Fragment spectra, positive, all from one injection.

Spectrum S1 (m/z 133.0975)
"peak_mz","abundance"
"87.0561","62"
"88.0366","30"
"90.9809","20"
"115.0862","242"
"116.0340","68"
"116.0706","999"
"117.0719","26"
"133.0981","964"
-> Tentatively Ornithine, NCCCC(N)C(=O)O (C5H12N2O2, [M+H]+). Class: Carboxylic acids and derivatives. tR 0.3 min.
Annotated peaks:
87.0561: C3H7N2O+ (loss of C2H6O)
115.0862: C5H11N2O+ (loss of H2O)
116.0706: C5H10NO2+ (loss of NH3)
133.0981: C5H13N2O2+ (precursor)
Ranked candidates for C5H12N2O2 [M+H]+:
Ornithine, NCCCC(N)C(=O)O (0.50)
other (0.50)

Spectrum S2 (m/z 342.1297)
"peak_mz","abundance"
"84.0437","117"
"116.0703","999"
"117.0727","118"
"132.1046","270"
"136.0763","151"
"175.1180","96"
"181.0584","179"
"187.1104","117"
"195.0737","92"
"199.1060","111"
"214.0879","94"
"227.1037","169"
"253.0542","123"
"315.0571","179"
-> Tentative composition C14H20N3O7+. This scan alone may not settle the call. tR 0.7 min.
Annotated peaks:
84.0437: C4H6NO+
116.0703: C5H10NO2+
136.0763: C8H10NO+
199.1060: C9H15N2O3+ (loss of C5H5NO4)
214.0879: C13H12NO2+ (loss of CH8N2O5)
227.1037: C10H15N2O4+ (loss of C4H5NO3)

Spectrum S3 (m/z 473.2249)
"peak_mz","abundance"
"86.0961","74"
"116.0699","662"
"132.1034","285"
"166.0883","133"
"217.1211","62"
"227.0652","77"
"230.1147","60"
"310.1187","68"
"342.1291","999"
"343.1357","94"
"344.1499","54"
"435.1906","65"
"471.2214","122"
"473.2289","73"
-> Fragments with one fitting formula: 132.1034 C6H14NO2+, 116.0699 C5H10NO2+, 86.0961 C5H12N+. tR 0.8 min.

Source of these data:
Sample origin: Mus musculus
MS platform: maXis
Health: NASH, obesity, HCC,CD8KO, ABX
Antibiotics: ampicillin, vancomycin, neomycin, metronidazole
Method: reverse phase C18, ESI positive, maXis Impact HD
Extract: ethanol-water (9:1)
Treatment: high-fat diet
Strain: C57Bl/6
Genotype: Cd8a knockout
Material: feces
Time: 11 months
Dataset: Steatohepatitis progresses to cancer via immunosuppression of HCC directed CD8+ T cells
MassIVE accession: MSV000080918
